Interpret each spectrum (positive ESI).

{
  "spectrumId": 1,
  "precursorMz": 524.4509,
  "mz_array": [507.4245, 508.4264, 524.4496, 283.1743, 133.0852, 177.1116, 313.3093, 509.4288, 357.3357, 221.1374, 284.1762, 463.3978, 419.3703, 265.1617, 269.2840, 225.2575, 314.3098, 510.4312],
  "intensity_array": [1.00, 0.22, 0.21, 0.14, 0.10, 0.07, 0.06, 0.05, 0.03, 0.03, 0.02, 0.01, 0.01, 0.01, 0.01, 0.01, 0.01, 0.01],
  "annotation": ["C28H59O7+ (NH3 lost)", "", "C28H62NO7+ (precursor)", "C12H27O7+", "", "", "", "", "", "", "", "", "", "", "", "", "", ""]
}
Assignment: [M+NH4]+ of C28H58O7; a weak lead is CCCCCCCCCCCCCCCCOCCOCCOCCOCCOCCOCCO or something close to it. (p = 0.53). Elutes at 479 s.
Chance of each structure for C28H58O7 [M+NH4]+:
- CCCCCCCCCCCCCCCCOCCOCCOCCOCCOCCOCCO: 53%
- none of these: 47%

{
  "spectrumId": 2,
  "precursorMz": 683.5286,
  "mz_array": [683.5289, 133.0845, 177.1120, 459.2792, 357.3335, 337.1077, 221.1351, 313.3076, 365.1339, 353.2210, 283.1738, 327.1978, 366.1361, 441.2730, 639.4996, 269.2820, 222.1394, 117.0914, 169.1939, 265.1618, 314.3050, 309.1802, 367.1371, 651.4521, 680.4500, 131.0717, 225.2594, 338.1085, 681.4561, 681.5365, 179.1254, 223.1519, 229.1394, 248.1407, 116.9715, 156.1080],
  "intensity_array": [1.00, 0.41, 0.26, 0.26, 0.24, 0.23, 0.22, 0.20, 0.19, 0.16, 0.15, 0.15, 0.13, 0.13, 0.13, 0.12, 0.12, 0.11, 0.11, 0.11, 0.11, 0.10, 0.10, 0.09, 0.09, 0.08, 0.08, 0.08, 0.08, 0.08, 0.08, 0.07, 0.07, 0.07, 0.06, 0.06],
  "annotation": ["C36H75O11+ (precursor)", "C6H13O3+", "C8H17O4+", "C20H43O11+", "C22H45O3+", "", "C10H21O5+", "C20H41O2+", "", "", "C12H27O7+", "C14H31O8+", "", "", "C34H71O10+ (C2H4O lost)", "C18H37O+", "", "C6H13O2+", "C12H25+", "C12H25O6+", "", "C21H25O2+", "", "", "", "", "", "", "", "", "C8H19O4+", "C10H23O5+", "", "", "", ""]
}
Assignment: [M+H]+ of C36H74O11; a weak lead is CCCCCCCCCCCCCCCCOCCOCCOCCOCCOCCOCCOCCOCCOCCOCCO or something close to it. (p = 0.68). Elutes at 475 s.
Chance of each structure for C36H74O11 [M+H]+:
- CCCCCCCCCCCCCCCCOCCOCCOCCOCCOCCOCCOCCOCCOCCOCCO: 68%
- none of these: 32%

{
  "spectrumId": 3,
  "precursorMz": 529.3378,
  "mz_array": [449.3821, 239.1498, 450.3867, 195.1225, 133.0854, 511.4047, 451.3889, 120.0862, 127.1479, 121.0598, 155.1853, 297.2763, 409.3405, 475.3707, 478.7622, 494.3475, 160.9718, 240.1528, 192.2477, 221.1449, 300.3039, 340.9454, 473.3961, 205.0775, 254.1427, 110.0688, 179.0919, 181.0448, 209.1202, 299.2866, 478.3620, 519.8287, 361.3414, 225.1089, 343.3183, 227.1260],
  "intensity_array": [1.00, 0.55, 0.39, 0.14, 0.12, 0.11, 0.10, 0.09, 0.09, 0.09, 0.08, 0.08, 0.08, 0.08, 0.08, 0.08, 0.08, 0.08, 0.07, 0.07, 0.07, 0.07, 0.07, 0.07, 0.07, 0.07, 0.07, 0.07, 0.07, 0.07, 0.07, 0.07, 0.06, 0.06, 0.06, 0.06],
  "annotation": ["C25H53O6+ (SO3 lost)", "C10H23O6+", "", "C8H19O5+", "C6H13O3+", "", "", "", "C9H19+", "", "", "C19H37O2+", "", "", "", "", "", "", "", "", "", "", "", "", "", "", "C7H15O5+", "", "C9H21O3S+", "", "", "", "", "C12H17O4+", "C21H43O3+", "C12H19O4+"]
}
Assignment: Ion C25H53O9S+, likely [M+H]+ of C25H52O9S; structure open. This scan alone may not settle the call. (p = 0.86). Elutes at 489 s.
Chance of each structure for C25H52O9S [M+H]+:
- CCCCCCCCCCCCCCCOCCOCCOCCOCCOCCOS(=O)(=O)O: 38%
- none of these: 62%

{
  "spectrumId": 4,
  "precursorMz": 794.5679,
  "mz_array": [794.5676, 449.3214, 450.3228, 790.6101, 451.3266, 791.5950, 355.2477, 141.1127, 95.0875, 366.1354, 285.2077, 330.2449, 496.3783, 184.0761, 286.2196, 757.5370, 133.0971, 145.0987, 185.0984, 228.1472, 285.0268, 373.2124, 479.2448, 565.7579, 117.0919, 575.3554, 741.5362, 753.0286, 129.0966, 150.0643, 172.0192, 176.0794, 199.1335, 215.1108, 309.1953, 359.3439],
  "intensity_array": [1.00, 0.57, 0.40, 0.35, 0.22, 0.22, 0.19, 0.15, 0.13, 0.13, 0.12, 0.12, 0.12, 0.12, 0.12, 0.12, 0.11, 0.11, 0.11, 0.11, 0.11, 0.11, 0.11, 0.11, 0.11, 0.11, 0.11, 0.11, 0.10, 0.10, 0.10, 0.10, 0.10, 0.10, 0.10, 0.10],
  "annotation": ["C45H81NO8P+ (precursor)", "C27H45O5+", "", "", "", "", "C20H35O5+", "", "", "", "", "", "", "C12H10NO+", "", "", "", "C11H13+", "", "", "C15H10O4P+", "", "", "", "C6H13O2+", "", "C42H78O8P+ (C3H3N lost)", "", "", "", "", "", "C11H19O3+", "", "", ""]
}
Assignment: Tentative composition C45H81NO8P+. (p = 0.58). Elutes at 473 s.

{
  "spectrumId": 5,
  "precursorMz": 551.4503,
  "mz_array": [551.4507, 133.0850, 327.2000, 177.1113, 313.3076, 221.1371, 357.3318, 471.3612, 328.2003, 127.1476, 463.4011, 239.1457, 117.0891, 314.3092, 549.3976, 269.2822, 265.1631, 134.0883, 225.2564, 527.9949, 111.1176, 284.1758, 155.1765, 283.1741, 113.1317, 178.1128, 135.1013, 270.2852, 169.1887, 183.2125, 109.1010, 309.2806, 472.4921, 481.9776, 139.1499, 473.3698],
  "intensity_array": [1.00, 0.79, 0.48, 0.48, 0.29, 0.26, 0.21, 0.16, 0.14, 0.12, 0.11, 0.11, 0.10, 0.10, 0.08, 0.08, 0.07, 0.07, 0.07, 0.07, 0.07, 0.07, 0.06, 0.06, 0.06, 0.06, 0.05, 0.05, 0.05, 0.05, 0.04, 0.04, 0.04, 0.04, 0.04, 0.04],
  "annotation": ["C30H63O8+ (precursor)", "", "C14H31O8+", "", "C20H41O2+", "", "C22H45O3+", "C27H51O6+ (C3H12O2 lost)", "", "C9H19+", "C26H55O6+ (C4H8O2 lost)", "C10H23O6+", "C6H13O2+", "", "", "C18H37O+", "C12H25O6+", "", "C16H33+", "", "C8H15+", "", "", "C12H27O7+", "C8H17+", "", "C6H15O3+", "", "", "", "C8H13+", "", "", "", "", ""]
}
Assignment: Ion C30H63O8+, likely [M+H]+ of C30H62O8; structure open. Likely class: Organooxygen compounds. (p = 0.90). Elutes at 479 s.
Chance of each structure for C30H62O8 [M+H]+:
- CCCCCCCCCCCCCCCCOCCOCCOCCOCCOCCOCCOCCO: 30%
- none of these: 70%

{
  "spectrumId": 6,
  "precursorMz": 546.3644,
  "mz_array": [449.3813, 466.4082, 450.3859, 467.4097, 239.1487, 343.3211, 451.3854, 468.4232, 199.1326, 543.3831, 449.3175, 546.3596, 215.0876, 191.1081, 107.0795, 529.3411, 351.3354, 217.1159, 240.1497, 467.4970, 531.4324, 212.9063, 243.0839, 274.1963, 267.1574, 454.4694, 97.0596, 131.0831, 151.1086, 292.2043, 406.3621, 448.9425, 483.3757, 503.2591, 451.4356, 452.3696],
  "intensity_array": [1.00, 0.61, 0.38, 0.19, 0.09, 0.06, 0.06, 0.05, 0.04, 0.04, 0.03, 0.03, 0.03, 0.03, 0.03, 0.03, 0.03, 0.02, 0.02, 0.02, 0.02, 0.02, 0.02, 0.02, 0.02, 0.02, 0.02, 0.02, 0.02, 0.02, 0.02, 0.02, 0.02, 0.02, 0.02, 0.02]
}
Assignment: [M+NH4]+ of C25H52O9S; a weak lead is CCCCCCCCCCCCCCCOCCOCCOCCOCCOCCOS(=O)(=O)O or something close to it. Elutes at 486 s.

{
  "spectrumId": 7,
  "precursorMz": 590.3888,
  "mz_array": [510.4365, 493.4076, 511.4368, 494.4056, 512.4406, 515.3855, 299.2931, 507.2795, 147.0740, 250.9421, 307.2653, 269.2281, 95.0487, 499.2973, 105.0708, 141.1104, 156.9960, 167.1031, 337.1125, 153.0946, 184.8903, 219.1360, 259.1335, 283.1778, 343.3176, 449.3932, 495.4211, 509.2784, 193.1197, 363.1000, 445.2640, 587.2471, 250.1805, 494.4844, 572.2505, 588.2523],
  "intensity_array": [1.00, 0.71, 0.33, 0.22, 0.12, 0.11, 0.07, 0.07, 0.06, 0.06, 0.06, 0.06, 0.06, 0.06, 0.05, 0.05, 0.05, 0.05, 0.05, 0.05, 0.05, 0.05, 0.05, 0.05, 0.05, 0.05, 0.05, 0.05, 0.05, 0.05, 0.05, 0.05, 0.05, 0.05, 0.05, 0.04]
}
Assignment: Tentative composition C27H60NO10S+. Elutes at 490 s.

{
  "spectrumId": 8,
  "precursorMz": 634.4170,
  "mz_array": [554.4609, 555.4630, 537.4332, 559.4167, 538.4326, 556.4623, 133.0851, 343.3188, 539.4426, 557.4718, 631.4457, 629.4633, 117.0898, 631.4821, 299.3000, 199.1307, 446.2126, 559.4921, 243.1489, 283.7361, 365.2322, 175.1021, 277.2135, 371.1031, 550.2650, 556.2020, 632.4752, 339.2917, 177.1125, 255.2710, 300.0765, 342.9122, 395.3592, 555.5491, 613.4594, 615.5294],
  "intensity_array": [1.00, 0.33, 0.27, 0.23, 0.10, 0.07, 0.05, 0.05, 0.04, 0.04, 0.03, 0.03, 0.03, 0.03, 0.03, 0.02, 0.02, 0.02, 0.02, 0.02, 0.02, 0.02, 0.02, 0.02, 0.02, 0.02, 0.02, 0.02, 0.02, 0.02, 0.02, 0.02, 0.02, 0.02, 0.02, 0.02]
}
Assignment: Ion C29H64NO11S+, likely [M+NH4]+ of C29H60O11S; structure open. Elutes at 495 s.

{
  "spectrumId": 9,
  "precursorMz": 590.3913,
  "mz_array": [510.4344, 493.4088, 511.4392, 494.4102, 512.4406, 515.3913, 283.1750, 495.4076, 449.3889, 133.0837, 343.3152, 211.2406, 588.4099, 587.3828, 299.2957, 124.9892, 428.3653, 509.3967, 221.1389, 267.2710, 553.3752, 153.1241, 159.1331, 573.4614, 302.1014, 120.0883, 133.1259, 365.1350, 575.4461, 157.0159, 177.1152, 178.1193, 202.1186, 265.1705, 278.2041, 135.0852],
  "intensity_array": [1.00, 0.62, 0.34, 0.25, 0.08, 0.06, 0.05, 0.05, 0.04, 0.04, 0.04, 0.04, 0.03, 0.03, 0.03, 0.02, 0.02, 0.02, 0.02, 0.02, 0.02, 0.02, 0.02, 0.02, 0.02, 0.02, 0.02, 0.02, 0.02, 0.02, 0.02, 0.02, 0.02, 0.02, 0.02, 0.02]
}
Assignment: Tentative composition C27H60NO10S+. This scan alone may not settle the call. Elutes at 491 s.

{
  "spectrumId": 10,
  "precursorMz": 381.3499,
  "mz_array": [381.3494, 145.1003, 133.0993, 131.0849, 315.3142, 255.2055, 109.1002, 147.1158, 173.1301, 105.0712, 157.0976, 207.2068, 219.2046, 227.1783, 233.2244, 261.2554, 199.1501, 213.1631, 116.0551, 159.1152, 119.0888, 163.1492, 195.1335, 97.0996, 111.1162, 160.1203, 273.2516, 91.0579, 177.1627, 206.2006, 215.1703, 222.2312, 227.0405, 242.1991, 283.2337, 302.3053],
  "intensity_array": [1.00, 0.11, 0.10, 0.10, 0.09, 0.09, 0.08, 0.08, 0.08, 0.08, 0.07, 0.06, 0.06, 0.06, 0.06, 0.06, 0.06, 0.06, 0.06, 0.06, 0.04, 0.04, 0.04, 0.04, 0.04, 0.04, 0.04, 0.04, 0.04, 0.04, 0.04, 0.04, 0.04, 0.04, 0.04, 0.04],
  "annotation": ["C28H45+ (precursor)", "C11H13+", "C10H13+", "C10H11+", "", "", "C8H13+", "C11H15+", "C13H17+", "", "", "", "", "C17H23+", "C17H29+", "C19H33+", "", "C16H21+", "", "C12H15+", "", "C12H19+", "", "C7H13+", "C8H15+", "", "", "", "C13H21+", "", "", "", "", "", "", ""]
}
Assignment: Tentative composition C28H45+. This scan alone may not settle the call. (p = 0.81). Elutes at 491 s.

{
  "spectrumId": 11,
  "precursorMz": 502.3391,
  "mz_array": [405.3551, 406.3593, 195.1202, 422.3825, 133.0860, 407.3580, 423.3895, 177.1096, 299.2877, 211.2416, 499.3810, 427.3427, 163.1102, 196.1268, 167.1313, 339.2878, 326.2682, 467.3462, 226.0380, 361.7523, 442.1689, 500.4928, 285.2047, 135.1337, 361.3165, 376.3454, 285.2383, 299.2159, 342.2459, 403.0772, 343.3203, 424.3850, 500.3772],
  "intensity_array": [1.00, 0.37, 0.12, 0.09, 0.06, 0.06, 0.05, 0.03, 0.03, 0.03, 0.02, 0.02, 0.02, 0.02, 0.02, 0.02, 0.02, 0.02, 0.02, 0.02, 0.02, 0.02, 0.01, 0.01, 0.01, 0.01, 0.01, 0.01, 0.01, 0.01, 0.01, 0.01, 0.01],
  "annotation": ["C23H49O5+ (H3NO3S lost)", "", "", "", "C6H13O3+", "", "", "", "", "", "", "", "", "", "", "", "", "", "", "", "", "", "", "", "", "", "", "", "", "", "", "", ""]
}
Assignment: [M+NH4]+ of C23H48O8S; a weak lead is CCCCCCCCCCCCCCCOCCOCCOCCOCCOS(=O)(=O)O or something close to it. (p = 0.53). Elutes at 481 s.
Chance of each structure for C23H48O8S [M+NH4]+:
- CCCCCCCCCCCCCCCOCCOCCOCCOCCOS(=O)(=O)O: 53%
- none of these: 47%

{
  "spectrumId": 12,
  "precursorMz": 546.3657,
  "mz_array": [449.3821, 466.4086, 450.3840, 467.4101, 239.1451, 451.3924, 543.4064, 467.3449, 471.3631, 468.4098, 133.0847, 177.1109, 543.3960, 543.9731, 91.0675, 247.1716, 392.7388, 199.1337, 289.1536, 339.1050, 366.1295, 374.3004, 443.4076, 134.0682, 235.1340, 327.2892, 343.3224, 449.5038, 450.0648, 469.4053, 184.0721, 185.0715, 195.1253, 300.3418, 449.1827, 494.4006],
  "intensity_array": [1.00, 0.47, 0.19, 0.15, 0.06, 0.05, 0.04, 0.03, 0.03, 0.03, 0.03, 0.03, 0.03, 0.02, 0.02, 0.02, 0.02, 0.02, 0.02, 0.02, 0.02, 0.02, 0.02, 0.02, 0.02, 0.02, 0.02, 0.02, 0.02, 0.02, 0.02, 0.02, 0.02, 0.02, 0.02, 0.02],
  "annotation": ["C25H53O6+ (H3NO3S lost)", "", "", "", "", "", "", "", "", "", "", "", "", "", "", "", "", "", "", "", "", "", "", "", "", "", "", "", "", "", "", "", "", "", "", ""]
}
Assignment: [M+NH4]+ of C25H52O9S; a weak lead is CCCCCCCCCCCCCCCOCCOCCOCCOCCOCCOS(=O)(=O)O or something close to it. (p = 0.52). Elutes at 488 s.
Chance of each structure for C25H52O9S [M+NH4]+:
- CCCCCCCCCCCCCCCOCCOCCOCCOCCOCCOS(=O)(=O)O: 52%
- none of these: 48%

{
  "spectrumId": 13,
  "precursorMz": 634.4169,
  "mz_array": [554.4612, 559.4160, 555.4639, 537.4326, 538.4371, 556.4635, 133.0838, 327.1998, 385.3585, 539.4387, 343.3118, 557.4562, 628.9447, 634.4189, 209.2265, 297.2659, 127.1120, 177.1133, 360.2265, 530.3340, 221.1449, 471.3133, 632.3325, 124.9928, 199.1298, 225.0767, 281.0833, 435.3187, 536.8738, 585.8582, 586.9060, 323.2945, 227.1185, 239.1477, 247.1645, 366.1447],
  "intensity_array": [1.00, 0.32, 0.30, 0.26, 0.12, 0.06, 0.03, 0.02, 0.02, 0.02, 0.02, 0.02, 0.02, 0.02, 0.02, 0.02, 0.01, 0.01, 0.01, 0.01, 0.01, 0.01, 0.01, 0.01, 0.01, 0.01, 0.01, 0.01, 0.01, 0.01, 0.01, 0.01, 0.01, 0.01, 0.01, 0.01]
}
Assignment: Ion C29H64NO11S+, likely [M+NH4]+ of C29H60O11S; structure open. Elutes at 494 s.

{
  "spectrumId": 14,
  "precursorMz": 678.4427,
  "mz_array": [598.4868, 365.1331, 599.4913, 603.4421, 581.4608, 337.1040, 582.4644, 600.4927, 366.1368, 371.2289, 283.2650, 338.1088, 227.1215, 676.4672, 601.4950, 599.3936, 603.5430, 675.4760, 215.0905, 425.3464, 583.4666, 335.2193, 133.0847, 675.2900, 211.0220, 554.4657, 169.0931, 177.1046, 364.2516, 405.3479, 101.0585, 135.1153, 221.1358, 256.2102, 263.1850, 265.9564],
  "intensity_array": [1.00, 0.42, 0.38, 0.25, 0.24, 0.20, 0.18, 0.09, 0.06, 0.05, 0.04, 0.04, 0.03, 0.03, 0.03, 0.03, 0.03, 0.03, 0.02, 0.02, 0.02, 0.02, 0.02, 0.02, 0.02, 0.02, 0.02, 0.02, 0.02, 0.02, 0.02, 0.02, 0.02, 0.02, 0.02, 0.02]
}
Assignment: Tentative composition C31H68NO12S+. Another ion of the same compound would help confirm this. Elutes at 496 s.

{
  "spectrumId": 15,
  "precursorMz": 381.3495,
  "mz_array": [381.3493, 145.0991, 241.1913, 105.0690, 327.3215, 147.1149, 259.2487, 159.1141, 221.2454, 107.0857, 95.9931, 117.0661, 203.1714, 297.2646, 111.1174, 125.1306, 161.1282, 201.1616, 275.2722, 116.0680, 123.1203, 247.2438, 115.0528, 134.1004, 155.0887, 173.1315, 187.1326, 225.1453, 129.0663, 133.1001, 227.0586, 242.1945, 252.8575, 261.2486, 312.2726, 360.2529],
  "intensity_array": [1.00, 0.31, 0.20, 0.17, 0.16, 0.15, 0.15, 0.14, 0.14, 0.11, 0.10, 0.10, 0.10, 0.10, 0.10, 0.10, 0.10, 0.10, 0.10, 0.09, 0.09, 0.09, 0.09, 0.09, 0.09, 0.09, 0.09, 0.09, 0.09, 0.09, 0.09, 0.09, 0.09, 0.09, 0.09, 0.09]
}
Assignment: Tentative composition C28H45+. This scan alone may not settle the call. Elutes at 493 s.

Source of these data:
Source: Homo sapiens
MS platform: maXis
Preparation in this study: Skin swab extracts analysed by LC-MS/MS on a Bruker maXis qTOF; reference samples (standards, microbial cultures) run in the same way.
Material: skin swab
Dataset: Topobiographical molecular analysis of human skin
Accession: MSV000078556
